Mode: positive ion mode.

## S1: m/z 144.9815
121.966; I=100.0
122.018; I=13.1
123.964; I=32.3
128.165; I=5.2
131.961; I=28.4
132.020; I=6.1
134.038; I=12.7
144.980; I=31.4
Reads as inorganic or metal-containing ion. It comes off at 9.4 min.

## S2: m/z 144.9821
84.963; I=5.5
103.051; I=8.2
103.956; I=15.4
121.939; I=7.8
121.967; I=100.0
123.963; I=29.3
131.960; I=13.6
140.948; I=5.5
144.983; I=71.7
Reads as inorganic or metal-containing ion. It comes off at 9.9 min.

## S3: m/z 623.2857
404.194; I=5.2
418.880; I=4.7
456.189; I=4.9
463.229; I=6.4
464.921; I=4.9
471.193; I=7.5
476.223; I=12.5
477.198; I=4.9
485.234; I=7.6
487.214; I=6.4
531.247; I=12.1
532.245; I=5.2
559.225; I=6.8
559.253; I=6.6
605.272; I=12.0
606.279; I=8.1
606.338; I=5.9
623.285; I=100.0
Losses from the precursor: H2O to 605.272. Formula candidates: C36H39N4O6+ (score 0.14, explains 87%). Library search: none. It comes off at 10.1 min.

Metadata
Sample origin: Citrus sinensis
Instrument: maXis 4G
Study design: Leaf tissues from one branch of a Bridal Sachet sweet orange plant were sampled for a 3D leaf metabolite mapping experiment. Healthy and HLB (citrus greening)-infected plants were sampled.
Material: leaf
Extract: ethanol (100%)
Project: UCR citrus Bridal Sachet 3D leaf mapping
